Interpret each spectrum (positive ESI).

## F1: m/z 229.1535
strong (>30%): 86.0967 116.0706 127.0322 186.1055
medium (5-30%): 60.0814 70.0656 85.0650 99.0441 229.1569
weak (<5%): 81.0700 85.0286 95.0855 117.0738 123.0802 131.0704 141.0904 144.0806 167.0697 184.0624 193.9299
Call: [M+H]+ of C11H20N2O3; a weak lead is H-Ile-Pro-OH, CCC(C)C(N)C(=O)N1CCCC1C(=O)O or something close to it. Likely class: Carboxylic acids and derivatives. Estimated probability 0.51. It comes off at 2.3 min.
Annotated peaks: 60.0814 C3H10N+; 70.0656 C4H8N+; 85.0650 C5H9O+; 86.0967 C5H12N+; 99.0441 C5H7O2+; 116.0706 C5H10NO2+; 229.1569 C11H21N2O3+ (precursor)
Chance of each structure for C11H20N2O3 [M+H]+: H-Ile-Pro-OH, CCC(C)C(N)C(=O)N1CCCC1C(=O)O: 0.15; Leucylproline, CC(C)CC(N)C(=O)N1CCCC1C(=O)O: 0.09; something else: 0.76

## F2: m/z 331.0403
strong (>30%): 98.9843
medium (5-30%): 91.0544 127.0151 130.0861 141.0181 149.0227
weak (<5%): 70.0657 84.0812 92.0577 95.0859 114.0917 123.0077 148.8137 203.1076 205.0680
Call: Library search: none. No formula scored well. Low-mass fragments fit 130.0861 C6H12NO2+, 91.0544 C7H7+. Commonly read as 91.0544 (benzyl or tropylium), though other structures fit. It comes off at 2.5 min.

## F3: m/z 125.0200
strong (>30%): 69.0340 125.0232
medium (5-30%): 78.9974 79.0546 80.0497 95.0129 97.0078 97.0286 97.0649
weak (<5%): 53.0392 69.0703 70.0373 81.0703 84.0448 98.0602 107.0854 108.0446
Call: Tentative composition C6H5O3+. Estimated probability 0.89. It comes off at 2.1 min.
Annotated peaks: 69.0340 C4H5O+ (loss of C2O2); 95.0129 C5H3O2+ (loss of CH2O); 97.0286 C5H5O2+ (loss of CO); 125.0232 C6H5O3+ (precursor)
Chance of each structure for C6H4O3 [M+H]+: 2,5-Furandicarboxaldehyde, O=Cc1ccc(C=O)o1: 0.10; 2-oxopyran-4-carbaldehyde, O=Cc1ccoc(=O)c1: 0.06; propa-1,2-diene-1,1,3-tricarbaldehyde, O=CC=C=C(C=O)C=O: 0.04; 6-oxopyran-2-carbaldehyde, O=Cc1cccc(=O)o1: 0.04; something else: 0.76

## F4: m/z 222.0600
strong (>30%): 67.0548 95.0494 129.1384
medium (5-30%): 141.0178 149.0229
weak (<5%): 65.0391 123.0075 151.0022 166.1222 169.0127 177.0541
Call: The ion is C7H12NO7+. Another ion of the same compound would help confirm this. Some main peaks are unassigned, so the spectrum may be mixed. It comes off at 2.5 min.

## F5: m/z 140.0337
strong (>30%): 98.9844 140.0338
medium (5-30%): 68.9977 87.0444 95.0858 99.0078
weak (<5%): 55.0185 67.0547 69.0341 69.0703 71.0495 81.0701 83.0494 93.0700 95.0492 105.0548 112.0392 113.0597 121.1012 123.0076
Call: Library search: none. No formula scored well. Low-mass fragments fit 99.0078 C4H3O3+, 87.0444 C4H7O2+, 69.0341 C4H5O+, 55.0185 C3H3O+. It comes off at 2.5 min.

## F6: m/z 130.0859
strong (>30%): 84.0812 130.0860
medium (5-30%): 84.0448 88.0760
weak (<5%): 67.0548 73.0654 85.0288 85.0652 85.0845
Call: [M+H]+ of C6H11NO2; best candidate, uncertain: Pipecolic acid, O=C(O)C1CCCCN1. Likely class: Carboxylic acids and derivatives. Estimated probability 0.68. It comes off at 3.2 min.
Annotated peaks: 84.0448 C4H6NO+ (loss of C2H6O); 84.0812 C5H10N+ (loss of CH2O2); 88.0760 C4H10NO+ (loss of C2H2O); 130.0860 C6H12NO2+ (precursor)
Chance of each structure for C6H11NO2 [M+H]+: Pipecolic acid, O=C(O)C1CCCCN1: 0.68; something else: 0.32

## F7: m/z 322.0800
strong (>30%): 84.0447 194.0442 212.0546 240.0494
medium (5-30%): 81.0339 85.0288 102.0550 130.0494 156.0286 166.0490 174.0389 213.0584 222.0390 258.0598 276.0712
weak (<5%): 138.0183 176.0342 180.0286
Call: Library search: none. No formula scored well. Low-mass fragments fit 130.0494 C5H8NO3+, 102.0550 C4H8NO2+, 85.0288 C4H5O2+, 84.0447 C4H6NO+, 81.0339 C5H5O+. Commonly read as 84.0447 (glutamate or glutamine fragment), though other structures fit. It comes off at 2.8 min.

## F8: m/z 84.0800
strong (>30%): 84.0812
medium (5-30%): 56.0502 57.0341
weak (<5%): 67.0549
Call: Tentative composition C5H10N+. A better scan would help confirm this. Estimated probability 0.89. It comes off at 2.0 min.
Annotated peaks: 56.0502 C3H6N+ (loss of C2H4); 67.0549 C5H7+ (loss of NH3); 84.0812 C5H10N+ (precursor)
Chance of each structure for C5H9N [M+H]+: Pentanenitrile, CCCCC#N: 0.25; 2-methyl-3-methylideneazetidine, C=C1CNC1C: 0.03; something else: 0.72

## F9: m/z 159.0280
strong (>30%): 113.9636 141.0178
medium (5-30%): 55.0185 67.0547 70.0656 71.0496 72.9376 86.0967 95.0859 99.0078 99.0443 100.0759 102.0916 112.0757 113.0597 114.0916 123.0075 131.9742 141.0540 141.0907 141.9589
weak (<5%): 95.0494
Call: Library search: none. No formula scored well. Neutral losses: H2O to 141.0178, 2 H2O to 123.0075, C2H4O2 to 99.0078. Low-mass fragments fit 99.0443 C5H7O2+, 99.0078 C4H3O3+, 71.0496 C4H7O+, 55.0185 C3H3O+. It comes off at 2.5 min.

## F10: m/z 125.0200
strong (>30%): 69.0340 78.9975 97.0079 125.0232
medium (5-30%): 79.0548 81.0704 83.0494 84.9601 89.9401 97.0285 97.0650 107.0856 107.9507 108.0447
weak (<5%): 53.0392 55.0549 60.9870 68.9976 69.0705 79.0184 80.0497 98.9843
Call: Tentative composition C6H5O3+. It comes off at 2.9 min.

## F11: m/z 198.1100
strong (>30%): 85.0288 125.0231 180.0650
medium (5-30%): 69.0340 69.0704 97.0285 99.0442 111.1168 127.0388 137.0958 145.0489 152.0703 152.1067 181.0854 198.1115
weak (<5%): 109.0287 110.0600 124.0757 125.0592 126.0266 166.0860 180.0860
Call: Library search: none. No formula scored well. Low-mass fragments fit 152.0703 C8H10NO2+, 69.0704 C5H9+. It comes off at 2.3 min.

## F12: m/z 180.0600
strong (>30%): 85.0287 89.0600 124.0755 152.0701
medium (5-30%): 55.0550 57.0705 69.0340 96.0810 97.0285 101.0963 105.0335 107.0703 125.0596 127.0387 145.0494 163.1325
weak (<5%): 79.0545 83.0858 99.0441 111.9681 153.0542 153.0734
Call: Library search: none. No formula scored well. It comes off at 3.1 min.

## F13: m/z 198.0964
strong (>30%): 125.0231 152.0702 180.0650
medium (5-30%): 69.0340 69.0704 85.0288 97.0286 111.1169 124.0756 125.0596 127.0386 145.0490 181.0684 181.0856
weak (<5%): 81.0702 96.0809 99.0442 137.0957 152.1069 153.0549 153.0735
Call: C6H16NO6+; most likely C6H12O6 as [M+NH4]+. No structure assigned. Some main peaks are unassigned, so the spectrum may be mixed. It comes off at 2.8 min.

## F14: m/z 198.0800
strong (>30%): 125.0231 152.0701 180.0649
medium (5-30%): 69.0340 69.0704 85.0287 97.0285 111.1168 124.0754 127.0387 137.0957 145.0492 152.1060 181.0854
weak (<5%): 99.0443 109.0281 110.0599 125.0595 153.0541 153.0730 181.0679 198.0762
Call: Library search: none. No formula scored well. Low-mass fragments fit 124.0754 C7H10NO+, 69.0704 C5H9+. It comes off at 2.5 min.

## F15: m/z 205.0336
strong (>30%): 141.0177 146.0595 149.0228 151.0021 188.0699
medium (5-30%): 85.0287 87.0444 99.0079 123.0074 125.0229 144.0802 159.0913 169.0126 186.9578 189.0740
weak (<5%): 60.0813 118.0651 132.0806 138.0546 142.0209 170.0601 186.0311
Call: C7H9O7+; most likely C7H8O7 as [M+H]+. No structure assigned. Some main peaks are unassigned, so the spectrum may be mixed. It comes off at 2.6 min.

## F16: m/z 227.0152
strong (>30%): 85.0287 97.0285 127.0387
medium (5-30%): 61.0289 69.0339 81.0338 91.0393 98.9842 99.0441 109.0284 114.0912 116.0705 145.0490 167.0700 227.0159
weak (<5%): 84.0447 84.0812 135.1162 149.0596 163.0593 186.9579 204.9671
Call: C7H8NaO7+; most likely C7H8O7 as [M+Na]+. No structure assigned. Another ion of the same compound would help confirm this. Estimated probability 0.89. It comes off at 2.5 min.
Annotated peaks: 61.0289 C2H5O2+; 69.0339 C4H5O+; 81.0338 C5H5O+; 85.0287 C4H5O2+; 91.0393 C3H7O3+; 97.0285 C5H5O2+; 99.0441 C5H7O2+; 109.0284 C6H5O2+; 227.0159 C7H8NaO7+ (precursor)

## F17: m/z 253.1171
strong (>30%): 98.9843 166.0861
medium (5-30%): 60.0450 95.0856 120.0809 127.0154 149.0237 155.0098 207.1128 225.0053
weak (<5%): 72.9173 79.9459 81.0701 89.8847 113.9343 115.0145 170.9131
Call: The ion is C12H17N2O4+. A better scan would help confirm this. Some main peaks are unassigned, so the spectrum may be mixed. It comes off at 2.3 min.

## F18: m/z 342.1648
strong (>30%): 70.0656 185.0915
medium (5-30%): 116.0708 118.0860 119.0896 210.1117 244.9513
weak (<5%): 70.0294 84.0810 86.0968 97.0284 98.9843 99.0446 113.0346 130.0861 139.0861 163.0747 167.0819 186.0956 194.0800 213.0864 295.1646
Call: Tentative composition C15H24N3O6+. Estimated probability 0.59. It comes off at 2.3 min.
Annotated peaks: 70.0656 C4H8N+; 97.0284 C5H5O2+; 116.0708 C5H10NO2+; 118.0860 C5H12NO2+; 185.0915 C8H13N2O3+; 210.1117 C11H16NO3+

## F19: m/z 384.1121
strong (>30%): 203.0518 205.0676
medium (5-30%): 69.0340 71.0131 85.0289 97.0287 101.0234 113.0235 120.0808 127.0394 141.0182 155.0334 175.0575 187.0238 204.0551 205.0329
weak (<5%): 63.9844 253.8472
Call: Tentative composition C13H22NO12+. Some main peaks are unassigned, so the spectrum may be mixed. It comes off at 2.1 min.

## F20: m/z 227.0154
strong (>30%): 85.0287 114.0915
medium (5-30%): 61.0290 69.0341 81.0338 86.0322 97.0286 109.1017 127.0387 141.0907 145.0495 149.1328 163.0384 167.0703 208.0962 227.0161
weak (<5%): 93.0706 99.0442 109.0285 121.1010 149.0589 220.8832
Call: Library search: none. No formula scored well. Low-mass fragments fit 127.0387 C6H7O3+, 97.0286 C5H5O2+, 85.0287 C4H5O2+, 69.0341 C4H5O+, 61.0290 C2H5O2+. It comes off at 3.2 min.

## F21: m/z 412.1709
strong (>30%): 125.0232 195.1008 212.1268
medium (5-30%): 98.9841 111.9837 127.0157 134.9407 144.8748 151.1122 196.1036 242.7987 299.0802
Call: Tentative composition C21H27NNaO6+. Estimated probability 0.61. It comes off at 2.8 min.
Annotated peaks: 125.0232 C6H5O3+; 127.0157 C7H4NaO+; 151.1122 C10H15O+; 195.1008 C11H15O3+; 212.1268 C11H18NO3+

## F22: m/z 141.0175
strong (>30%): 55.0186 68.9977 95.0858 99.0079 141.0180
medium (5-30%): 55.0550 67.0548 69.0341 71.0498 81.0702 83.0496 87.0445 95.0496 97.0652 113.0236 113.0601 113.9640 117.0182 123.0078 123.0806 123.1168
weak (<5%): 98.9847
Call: The ion is C6H5O4+. It comes off at 2.5 min.

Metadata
Listed for the study as a whole: Bacteria, Fungi
Instrument: Q Exactive Plus
Sample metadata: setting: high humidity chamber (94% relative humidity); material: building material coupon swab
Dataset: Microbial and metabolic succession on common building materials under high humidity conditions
